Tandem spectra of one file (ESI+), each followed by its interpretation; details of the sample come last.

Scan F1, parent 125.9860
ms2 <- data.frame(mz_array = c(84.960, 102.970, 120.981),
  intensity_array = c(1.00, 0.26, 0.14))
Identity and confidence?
Likely calcium adduct ion: CaC3H4NO2+. Confidence 0.65. Eluted at 2.5 min.

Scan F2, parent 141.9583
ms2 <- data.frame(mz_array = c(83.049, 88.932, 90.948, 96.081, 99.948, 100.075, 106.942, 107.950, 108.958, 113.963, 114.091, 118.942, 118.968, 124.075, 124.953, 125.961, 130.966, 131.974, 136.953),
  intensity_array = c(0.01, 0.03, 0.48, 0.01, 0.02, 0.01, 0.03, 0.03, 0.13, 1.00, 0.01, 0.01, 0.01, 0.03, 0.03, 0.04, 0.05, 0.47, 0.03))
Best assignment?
Reads as inorganic or metal-containing ion. Confidence 0.80. Eluted at 2.6 min.

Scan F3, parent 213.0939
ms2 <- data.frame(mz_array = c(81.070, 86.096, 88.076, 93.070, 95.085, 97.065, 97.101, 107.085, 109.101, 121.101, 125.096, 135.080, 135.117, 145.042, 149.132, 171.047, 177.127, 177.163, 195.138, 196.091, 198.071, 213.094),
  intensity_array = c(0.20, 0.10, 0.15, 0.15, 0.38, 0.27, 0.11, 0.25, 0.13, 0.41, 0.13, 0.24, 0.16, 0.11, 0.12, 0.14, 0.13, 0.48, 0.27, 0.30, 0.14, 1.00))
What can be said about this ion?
Losses from the precursor: C3H6 to 171.047. By mass alone: 149.132 C11H17+, 135.117 C10H15+, 135.080 C9H11O+, 125.096 C8H13O+, 121.101 C9H13+, 109.101 C8H13+, 107.085 C8H11+, 97.101 C7H13+, 97.065 C6H9O+, 95.085 C7H11+, 93.070 C7H9+, 88.076 C4H10NO+, 81.070 C6H9+. Eluted at 2.7 min.

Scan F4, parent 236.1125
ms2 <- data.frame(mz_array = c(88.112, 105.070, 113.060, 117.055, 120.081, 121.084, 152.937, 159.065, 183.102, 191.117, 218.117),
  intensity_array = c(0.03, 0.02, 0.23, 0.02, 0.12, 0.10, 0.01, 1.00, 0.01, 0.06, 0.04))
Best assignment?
Likely triacetin, CC(=O)OCC(COC(C)=O)OC(C)=O (C9H14O6, [M+NH4]+). Confidence 0.88. Eluted at 2.7 min.
Structure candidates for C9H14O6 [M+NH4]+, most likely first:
- triacetin, CC(=O)OCC(COC(C)=O)OC(C)=O 88%
- none of these 12%
Peaks:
- 159.065: C7H11O4+ (loss of C2H7NO2)
- 113.060: C6H9O2+

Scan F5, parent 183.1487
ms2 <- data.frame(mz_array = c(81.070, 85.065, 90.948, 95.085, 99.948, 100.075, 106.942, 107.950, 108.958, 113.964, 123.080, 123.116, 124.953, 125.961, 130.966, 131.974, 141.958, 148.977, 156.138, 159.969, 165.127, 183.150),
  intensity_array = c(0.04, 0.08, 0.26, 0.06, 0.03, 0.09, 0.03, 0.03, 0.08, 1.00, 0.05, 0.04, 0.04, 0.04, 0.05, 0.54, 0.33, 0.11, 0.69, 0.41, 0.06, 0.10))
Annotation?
Best ion formula, uncertain: C10H19N2O+. This scan alone may not settle the call. Much of the strong signal is not assigned to this ion. Eluted at 2.7 min.

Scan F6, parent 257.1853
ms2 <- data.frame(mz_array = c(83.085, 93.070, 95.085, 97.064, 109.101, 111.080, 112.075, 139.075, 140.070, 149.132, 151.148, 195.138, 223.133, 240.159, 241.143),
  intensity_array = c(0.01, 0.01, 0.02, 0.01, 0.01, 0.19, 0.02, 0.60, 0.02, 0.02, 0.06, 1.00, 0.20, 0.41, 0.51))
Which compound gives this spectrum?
Likely formula C13H21NO3 ([M+NH4]+, ion C13H25N2O3+). Confidence 0.83. Eluted at 2.8 min.
Peaks:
- 240.159: C13H22NO3+ (loss of NH3)
- 195.138: C12H19O2+ (loss of CH6N2O)
- 151.148: C11H19+
- 139.075: C8H11O2+
- 111.080: C7H11O+

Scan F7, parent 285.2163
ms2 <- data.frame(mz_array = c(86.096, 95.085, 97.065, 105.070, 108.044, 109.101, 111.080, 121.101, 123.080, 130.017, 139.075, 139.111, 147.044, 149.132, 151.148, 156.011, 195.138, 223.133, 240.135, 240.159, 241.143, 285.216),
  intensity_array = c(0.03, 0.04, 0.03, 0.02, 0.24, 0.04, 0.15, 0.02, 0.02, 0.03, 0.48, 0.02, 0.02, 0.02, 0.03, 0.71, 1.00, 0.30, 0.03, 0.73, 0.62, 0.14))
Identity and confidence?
Best ion formula, uncertain: C15H29N2O3+. This ion alone may not settle the call. Confidence 0.67. Eluted at 2.8 min.
Peaks:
- 285.216: C15H29N2O3+ (precursor)
- 240.159: C13H22NO3+ (loss of C2H7N)
- 195.138: C12H19O2+ (loss of C3H10N2O)
- 139.075: C8H11O2+
- 111.080: C7H11O+
- 108.044: C6H6NO+
- 95.085: C7H11+

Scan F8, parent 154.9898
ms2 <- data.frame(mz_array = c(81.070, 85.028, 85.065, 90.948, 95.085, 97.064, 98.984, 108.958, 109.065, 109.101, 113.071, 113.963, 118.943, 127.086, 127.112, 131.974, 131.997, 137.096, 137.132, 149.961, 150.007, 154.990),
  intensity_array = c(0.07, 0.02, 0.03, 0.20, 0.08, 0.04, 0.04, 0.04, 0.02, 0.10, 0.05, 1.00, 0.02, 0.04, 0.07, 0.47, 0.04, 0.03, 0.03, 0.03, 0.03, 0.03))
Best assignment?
Likely iron adduct ion: FeC4H7N2O+. Confidence 0.92. Eluted at 2.9 min.

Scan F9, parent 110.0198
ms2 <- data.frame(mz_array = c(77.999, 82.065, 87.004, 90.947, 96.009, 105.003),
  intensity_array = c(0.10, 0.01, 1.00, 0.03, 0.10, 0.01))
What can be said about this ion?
Likely magnesium adduct ion: MgC2H4N3O+. Confidence 0.92. Eluted at 2.9 min.

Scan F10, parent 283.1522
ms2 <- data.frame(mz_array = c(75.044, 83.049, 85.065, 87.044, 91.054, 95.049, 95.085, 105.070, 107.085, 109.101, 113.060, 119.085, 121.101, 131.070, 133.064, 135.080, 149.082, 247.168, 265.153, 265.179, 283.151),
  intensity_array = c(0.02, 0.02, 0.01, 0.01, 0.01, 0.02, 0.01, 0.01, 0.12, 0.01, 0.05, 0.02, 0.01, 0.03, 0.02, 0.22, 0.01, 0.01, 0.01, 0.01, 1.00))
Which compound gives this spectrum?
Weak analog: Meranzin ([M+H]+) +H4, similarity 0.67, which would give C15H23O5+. Tentative formulas, best first: C15H23O5+, score 0.38. By mass alone: 135.080 C9H11O+, 131.070 C6H11O3+, 119.085 C9H11+, 113.060 C6H9O2+, 107.085 C8H11+, 95.049 C6H7O+, 83.049 C5H7O+, 75.044 C3H7O2+. Eluted at 3.0 min.

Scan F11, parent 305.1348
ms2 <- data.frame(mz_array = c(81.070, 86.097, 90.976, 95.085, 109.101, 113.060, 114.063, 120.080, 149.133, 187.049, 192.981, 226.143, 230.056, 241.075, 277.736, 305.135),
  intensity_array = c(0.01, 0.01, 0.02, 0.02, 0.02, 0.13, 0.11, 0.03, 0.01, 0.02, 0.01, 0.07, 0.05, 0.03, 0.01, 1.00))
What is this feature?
By mass alone: 149.133 C11H17+, 113.060 C6H9O2+, 109.101 C8H13+, 95.085 C7H11+, 86.097 C5H12N+, 81.070 C6H9+. Eluted at 3.0 min.

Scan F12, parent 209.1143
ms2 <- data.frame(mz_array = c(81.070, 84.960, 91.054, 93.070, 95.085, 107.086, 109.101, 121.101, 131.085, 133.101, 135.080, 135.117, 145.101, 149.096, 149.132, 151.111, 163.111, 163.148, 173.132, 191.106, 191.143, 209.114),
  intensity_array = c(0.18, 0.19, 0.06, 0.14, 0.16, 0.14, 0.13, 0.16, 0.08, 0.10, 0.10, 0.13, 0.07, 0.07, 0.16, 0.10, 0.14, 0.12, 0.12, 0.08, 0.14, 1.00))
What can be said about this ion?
Best ion formula, uncertain: C10H18NaO3+. This scan alone may not settle the call. Confidence 0.87. Eluted at 3.0 min.
Structure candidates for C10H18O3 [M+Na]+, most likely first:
- 10-oxocapric acid, O=CCCCCCCCCC(=O)O 7%
- 9-oxo capric acid, CC(=O)CCCCCCCC(=O)O 5%
- none of these 88%
Peaks:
- 209.114: C10H18NaO3+ (precursor)
- 151.111: C10H15O+ (loss of H3NaO2)
- 149.096: C10H13O+ (loss of H5NaO2)
- 135.117: C10H15+ (loss of H3NaO3)
- 135.080: C9H11O+ (loss of CH7NaO2)
- 133.101: C10H13+ (loss of H5NaO3)
- 131.085: C10H11+ (loss of H7NaO3)
- 121.101: C9H13+ (loss of CH5NaO3)
- 109.101: C8H13+
- 107.086: C8H11+
- 95.085: C7H11+
- 93.070: C7H9+
- 91.054: C7H7+
- 81.070: C6H9+

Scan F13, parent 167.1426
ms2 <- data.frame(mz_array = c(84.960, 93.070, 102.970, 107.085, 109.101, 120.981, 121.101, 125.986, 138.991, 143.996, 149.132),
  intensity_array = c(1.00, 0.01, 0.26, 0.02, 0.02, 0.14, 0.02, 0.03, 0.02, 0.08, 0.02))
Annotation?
Composition C11H19O+; not identified further. This scan alone may not settle the call. Much of the strong signal is not assigned to this ion. Eluted at 3.0 min.

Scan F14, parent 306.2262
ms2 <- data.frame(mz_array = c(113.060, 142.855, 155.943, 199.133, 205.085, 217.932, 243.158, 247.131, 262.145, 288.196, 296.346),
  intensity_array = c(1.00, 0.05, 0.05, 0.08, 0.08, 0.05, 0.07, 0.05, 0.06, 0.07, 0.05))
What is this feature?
Tentative formulas, best first: C15H32NO5+, score 0.30. Eluted at 3.0 min.

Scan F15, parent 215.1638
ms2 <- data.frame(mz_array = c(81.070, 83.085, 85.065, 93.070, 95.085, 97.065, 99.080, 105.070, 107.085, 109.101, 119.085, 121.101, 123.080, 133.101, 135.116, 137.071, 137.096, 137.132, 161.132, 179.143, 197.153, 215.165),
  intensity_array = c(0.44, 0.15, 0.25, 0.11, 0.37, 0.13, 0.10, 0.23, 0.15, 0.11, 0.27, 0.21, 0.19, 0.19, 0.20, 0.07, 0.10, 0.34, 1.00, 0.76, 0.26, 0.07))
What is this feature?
Likely formula C12H22O3 ([M+H]+, ion C12H23O3+). Confidence 0.84. Eluted at 3.1 min.
Peaks:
- 215.165: C12H23O3+ (precursor)
- 197.153: C12H21O2+ (loss of H2O)
- 179.143: C12H19O+ (loss of 2 H2O)
- 161.132: C12H17+ (loss of 3 H2O)
- 137.132: C10H17+ (loss of C2H6O3)
- 137.096: C9H13O+ (loss of C3H10O2)
- 135.116: C10H15+ (loss of C2H8O3)
- 133.101: C10H13+ (loss of C2H10O3)
- 121.101: C9H13+ (loss of C3H10O3)
- 119.085: C9H11+ (loss of C3H12O3)
- 109.101: C8H13+
- 107.085: C8H11+
- 105.070: C8H9+
- 99.080: C6H11O+
- 97.065: C6H9O+
- 95.085: C7H11+
- 93.070: C7H9+
- 85.065: C5H9O+
- 83.085: C6H11+
- 81.070: C6H9+

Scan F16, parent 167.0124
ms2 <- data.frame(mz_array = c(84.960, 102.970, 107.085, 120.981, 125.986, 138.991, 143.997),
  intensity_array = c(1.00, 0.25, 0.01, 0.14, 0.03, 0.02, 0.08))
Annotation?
Reads as inorganic or metal-containing ion. Confidence 0.80. Eluted at 3.1 min.

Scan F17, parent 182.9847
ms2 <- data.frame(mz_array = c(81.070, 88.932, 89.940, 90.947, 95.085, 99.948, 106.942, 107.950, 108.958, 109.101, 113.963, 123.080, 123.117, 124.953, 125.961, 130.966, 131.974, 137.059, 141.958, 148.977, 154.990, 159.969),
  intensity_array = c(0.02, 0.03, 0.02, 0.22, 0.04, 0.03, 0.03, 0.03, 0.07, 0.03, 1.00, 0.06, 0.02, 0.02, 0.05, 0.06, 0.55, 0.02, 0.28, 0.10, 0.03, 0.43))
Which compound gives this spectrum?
Reads as inorganic or metal-containing ion. Confidence 0.80. Eluted at 3.1 min.

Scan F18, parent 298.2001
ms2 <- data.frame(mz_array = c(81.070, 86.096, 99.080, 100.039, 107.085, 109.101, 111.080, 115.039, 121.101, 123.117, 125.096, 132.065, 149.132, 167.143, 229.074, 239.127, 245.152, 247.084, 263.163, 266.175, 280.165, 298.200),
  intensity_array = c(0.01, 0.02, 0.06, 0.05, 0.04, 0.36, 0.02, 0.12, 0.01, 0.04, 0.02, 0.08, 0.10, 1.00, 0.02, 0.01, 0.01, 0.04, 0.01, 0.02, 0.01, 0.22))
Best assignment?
Best ion formula, uncertain: C16H28NO4+. Confidence 0.85. Eluted at 3.2 min.
Peaks:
- 298.200: C16H28NO4+ (precursor)
- 167.143: C11H19O+
- 149.132: C11H17+
- 132.065: C5H10NO3+
- 115.039: C5H7O3+
- 109.101: C8H13+
- 107.085: C8H11+
- 100.039: C4H6NO2+
- 99.080: C6H11O+

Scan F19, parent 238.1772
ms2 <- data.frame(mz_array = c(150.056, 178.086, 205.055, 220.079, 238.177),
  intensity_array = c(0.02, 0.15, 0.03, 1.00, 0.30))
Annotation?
Composition C12H25NNaO2+; not identified further. This ion alone may not settle the call. Much of the strong signal is not assigned to this ion. Eluted at 3.2 min.

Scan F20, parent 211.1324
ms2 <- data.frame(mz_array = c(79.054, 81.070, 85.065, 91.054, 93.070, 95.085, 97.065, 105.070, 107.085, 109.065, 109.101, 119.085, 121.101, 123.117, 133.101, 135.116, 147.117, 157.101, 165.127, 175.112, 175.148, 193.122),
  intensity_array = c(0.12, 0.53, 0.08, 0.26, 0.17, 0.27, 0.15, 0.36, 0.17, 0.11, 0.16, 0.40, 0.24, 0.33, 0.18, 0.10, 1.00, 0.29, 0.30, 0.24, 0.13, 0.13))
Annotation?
A weak lead: FA 12:2;O2, C12H20O4, [M+H-H2O]+. Confidence 0.57. Eluted at 3.2 min.
Peaks:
- 193.122: C12H17O2+ (loss of H2O)
- 175.112: C12H15O+ (loss of 2 H2O)
- 165.127: C11H17O+ (loss of CH2O2)
- 157.101: C12H13+ (loss of 3 H2O)
- 147.117: C11H15+ (loss of CH2O2 + H2O)
- 135.116: C10H15+ (loss of C2H4O3)
- 133.101: C10H13+ (loss of C2H6O3)
- 123.117: C9H15+ (loss of C3H4O3)
- 121.101: C9H13+ (loss of C3H6O3)
- 119.085: C9H11+ (loss of C3H8O3)
- 109.101: C8H13+
- 109.065: C7H9O+
- 107.085: C8H11+
- 105.070: C8H9+
- 97.065: C6H9O+
- 95.085: C7H11+
- 93.070: C7H9+
- 91.054: C7H7+
- 85.065: C5H9O+
- 81.070: C6H9+
- 79.054: C6H7+

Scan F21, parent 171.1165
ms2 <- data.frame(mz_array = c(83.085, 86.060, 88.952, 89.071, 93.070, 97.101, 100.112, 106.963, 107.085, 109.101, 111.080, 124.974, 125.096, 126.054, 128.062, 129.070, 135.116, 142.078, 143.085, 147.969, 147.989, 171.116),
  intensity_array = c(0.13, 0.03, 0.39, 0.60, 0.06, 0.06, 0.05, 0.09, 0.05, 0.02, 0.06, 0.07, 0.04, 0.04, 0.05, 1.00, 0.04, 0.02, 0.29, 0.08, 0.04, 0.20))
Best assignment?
Best ion formula, uncertain: C13H15+. The call may need more than this one scan. Confidence 0.79. Eluted at 3.2 min.
Peaks:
- 171.116: C13H15+ (precursor)
- 143.085: C11H11+ (loss of C2H4)
- 129.070: C10H9+ (loss of C3H6)
- 107.085: C8H11+ (loss of C5H4)
- 93.070: C7H9+ (loss of C6H6)
- 83.085: C6H11+ (loss of C7H4)

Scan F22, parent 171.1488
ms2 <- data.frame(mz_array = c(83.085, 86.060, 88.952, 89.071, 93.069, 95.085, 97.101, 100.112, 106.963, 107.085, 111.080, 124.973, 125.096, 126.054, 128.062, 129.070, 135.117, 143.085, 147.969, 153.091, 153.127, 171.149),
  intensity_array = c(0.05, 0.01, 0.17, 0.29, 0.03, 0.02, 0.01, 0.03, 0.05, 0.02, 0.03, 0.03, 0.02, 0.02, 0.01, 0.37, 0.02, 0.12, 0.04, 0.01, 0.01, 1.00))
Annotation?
Best ion formula, uncertain: C9H19N2O+. Eluted at 3.2 min.

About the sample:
Sample origin: Homo sapiens
MS platform: Q Exactive
Study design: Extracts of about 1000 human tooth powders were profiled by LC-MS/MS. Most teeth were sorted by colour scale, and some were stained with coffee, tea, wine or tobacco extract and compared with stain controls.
Preparation in this study: Tooth powder extracted with methanol-water (1:1); internal standards sulfamethizole and sulfachloropyridazine; reverse phase C18 LC, ESI positive, Q Exactive.
This injection: clinical group: no disease reported; method: C18 reverse phase, ESI positive, Q Exactive; extract: methanol-water (1:1); material: tooth powder
Dataset: phase2 1000 teeth
Accession: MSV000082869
